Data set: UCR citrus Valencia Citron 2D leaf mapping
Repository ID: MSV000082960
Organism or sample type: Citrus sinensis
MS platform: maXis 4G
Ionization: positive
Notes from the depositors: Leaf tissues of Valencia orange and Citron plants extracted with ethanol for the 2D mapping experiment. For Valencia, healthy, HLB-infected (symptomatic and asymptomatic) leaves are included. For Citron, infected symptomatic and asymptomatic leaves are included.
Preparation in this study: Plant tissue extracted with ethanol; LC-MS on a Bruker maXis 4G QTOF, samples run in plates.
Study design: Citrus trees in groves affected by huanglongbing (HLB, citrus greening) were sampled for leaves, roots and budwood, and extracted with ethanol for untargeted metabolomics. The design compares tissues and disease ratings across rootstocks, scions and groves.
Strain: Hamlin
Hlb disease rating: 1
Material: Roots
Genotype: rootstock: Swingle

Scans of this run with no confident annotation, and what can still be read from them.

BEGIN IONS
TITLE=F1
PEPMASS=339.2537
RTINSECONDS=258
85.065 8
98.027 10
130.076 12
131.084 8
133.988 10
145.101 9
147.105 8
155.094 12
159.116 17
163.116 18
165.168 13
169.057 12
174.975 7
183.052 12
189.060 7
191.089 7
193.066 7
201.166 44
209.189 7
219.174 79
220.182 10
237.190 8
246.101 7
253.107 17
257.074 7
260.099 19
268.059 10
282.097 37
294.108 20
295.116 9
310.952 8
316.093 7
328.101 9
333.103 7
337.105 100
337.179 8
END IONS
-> Best ion formula, uncertain: C20H35O4+. Some main peaks are unassigned, so the spectrum may be mixed.

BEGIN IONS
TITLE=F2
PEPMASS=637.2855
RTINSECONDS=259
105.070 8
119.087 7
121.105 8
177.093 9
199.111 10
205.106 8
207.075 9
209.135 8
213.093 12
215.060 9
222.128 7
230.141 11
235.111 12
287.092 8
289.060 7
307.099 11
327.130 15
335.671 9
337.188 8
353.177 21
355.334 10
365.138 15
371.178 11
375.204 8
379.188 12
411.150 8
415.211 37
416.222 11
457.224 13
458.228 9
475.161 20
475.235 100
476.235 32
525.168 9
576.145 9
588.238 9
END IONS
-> Neutral losses: C6H10O5 to 475.235, C6H12O6 to 457.224. C32H45O13+; most likely C32H44O13 as [M+H]+. No structure assigned. This scan alone may not settle the call.

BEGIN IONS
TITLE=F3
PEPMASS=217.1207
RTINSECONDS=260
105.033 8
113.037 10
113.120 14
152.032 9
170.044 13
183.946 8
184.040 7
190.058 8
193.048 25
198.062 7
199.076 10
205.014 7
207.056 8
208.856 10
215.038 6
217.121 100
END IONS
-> The ion is C12H18NaO2+. Another ion of the same compound would help confirm this.

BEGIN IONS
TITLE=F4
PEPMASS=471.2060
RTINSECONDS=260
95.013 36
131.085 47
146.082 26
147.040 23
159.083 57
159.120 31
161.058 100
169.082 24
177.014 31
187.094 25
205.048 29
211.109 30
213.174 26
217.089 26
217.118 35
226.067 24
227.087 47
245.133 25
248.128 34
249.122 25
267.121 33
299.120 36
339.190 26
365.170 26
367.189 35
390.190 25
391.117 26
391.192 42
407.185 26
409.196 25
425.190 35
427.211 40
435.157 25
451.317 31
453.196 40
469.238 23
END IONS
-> Neutral losses: H2O to 453.196. Best ion formula, uncertain: C26H31O8+. This scan alone may not settle the call.

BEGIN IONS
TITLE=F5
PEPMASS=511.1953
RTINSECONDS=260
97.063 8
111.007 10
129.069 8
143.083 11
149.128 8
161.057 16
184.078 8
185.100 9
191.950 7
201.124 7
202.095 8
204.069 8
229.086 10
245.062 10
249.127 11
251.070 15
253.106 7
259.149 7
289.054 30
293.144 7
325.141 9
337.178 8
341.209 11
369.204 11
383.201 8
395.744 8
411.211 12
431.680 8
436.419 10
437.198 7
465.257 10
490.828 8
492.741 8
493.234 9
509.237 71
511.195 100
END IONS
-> Neutral losses: C2H2O3 to 437.198. Best ion formula, uncertain: C26H32NaO9+. This scan alone may not settle the call.

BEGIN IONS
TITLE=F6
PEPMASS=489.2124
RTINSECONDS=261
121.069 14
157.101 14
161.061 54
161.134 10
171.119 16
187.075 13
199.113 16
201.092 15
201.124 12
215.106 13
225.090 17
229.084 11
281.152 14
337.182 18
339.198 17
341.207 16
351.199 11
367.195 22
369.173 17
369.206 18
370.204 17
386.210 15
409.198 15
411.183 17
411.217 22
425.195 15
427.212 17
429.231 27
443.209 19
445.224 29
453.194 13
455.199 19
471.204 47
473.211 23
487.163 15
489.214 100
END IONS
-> Neutral losses: H2O to 471.204, CO2 to 445.224, CH2O2 to 443.209, CH2O2 + H2O to 425.195. Assigned ions: 471.204 C26H31O8+, 445.224 C25H33O7+, 443.209 C25H31O7+, 411.217 C25H31O5+, 369.206 C23H29O4+, 161.061 C10H9O2+. Best ion formula, uncertain: C26H33O9+.
Chance of each structure for C26H32O9 [M+H]+: isolimonoic acid, CC1(C)OCC2(C(O)CC(=O)O)C1CC(=O)C1(C)C2CCC2(C)C(c3ccoc3)OC(=O)C3OC321 0.14; Limonoate A-ring-lactone, CC1(C)OC2CC(=O)OCC23C1CC(=O)C1(C)C3CCC(C)(C(O)c2ccoc2)C12OC2C(=O)O 0.09; Ichangin, CC(C)(O)C1CC(=O)C2(C)C(CCC3(C)C(c4ccoc4)OC(=O)C4OC432)C12COC(=O)CC2O 0.07; CC1(C)OC(CC(=O)O)C2(CO)C1CC(=O)C1(C)C2CCC2(C)C(c3ccoc3)OC(=O)C3OC321 0.04; something else 0.66

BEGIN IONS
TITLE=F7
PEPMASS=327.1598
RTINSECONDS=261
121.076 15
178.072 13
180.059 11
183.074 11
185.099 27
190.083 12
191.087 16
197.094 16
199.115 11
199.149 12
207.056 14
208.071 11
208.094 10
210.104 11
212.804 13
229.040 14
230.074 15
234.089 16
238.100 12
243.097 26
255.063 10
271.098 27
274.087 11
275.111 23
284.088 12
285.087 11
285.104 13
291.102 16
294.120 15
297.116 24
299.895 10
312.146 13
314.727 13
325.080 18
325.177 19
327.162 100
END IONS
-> Neutral losses: C4H8 to 271.098. Fragment formulas: 271.098 C16H15O4+, 199.149 C15H19+, 191.087 C15H11+. Best ion formula, uncertain: C20H23O4+. Some main peaks are unassigned, so the spectrum may be mixed.

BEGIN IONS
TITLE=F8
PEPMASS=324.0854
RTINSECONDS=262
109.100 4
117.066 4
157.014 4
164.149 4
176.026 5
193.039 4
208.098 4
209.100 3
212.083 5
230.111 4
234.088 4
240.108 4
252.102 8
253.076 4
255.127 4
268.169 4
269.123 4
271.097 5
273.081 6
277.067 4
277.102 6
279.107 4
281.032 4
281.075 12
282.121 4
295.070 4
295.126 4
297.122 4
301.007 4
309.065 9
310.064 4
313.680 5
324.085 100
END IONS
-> The ion is C16H15NNaO5+. Another ion of the same compound would help confirm this.

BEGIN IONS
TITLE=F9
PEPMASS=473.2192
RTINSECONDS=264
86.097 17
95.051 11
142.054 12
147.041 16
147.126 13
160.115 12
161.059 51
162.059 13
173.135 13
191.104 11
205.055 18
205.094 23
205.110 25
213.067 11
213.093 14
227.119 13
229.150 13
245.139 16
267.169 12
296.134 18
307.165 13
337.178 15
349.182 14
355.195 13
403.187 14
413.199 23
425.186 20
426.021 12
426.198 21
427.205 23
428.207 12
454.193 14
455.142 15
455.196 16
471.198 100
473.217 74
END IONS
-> Neutral losses: C2H4O2 to 413.199. Low-mass fragments fit 147.126 C5H15N4O+, 95.051 C6H7O+, 86.097 C5H12N+. Commonly read as 86.097 (leucine or isoleucine immonium), though other structures fit.

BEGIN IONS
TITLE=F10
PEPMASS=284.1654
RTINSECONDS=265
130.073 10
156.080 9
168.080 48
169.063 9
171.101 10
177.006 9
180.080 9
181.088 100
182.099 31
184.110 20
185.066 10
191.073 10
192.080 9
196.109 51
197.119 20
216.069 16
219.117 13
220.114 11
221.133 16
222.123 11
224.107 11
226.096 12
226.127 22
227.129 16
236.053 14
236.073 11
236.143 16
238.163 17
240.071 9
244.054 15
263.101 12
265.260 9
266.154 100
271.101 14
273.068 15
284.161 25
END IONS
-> Neutral losses: H2O to 266.154. Main product ions: 266.154 C18H20NO+, 236.143 C17H18N+, 221.133 C17H17+, 168.080 C12H10N+. C18H22NO2+; most likely C18H21NO2 as [M+H]+. No structure assigned.
Chance of each structure for C18H21NO2 [M+H]+: 2-tert-butyl-1,2,3,4-tetrahydroacridine-9-carboxylic acid, CC(C)(C)C1CCc2nc3ccccc3c(C(=O)O)c2C1 0.10; something else 0.90

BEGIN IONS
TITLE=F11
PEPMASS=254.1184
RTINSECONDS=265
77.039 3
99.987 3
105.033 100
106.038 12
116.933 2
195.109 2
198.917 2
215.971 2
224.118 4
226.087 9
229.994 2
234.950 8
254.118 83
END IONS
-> The ion is C16H16NO2+. This scan alone may not settle the call.

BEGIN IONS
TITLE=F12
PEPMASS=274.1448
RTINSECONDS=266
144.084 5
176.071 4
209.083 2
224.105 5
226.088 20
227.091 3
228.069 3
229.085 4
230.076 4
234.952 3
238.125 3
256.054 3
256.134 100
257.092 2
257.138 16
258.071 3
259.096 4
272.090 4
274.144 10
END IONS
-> Neutral losses: H2O to 256.134. C16H20NO3+; most likely C16H19NO3 as [M+H]+. No structure assigned. This scan alone may not settle the call.

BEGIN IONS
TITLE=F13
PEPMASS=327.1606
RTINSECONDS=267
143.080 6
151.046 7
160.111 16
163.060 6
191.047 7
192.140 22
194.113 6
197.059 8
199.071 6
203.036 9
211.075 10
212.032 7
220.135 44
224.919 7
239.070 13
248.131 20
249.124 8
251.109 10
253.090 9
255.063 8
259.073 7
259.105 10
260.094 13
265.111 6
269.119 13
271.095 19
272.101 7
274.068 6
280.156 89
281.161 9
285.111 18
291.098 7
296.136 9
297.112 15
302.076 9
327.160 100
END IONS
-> The ion is C20H23O4+. This scan alone may not settle the call.

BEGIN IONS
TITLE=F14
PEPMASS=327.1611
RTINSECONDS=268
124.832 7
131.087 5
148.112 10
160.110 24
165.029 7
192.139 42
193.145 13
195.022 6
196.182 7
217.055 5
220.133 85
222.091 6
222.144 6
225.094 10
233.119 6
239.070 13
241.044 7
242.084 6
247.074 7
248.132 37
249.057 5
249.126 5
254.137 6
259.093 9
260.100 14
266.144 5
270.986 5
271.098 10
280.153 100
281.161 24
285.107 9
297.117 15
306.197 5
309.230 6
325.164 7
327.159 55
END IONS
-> The ion is C20H23O4+. This scan alone may not settle the call. Some main peaks are unassigned, so the spectrum may be mixed.

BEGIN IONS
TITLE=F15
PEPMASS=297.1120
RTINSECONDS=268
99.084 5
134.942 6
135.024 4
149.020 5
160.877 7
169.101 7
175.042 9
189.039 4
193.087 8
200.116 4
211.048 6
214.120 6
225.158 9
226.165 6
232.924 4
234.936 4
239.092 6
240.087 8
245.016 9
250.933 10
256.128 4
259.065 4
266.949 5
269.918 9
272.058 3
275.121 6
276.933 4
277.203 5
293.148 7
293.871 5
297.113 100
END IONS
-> Best ion formula, uncertain: C16H18NaO4+. Another ion of the same compound would help confirm this.

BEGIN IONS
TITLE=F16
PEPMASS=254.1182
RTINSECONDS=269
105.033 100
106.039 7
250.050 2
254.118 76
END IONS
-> The ion is C16H16NO2+. This scan alone may not settle the call.
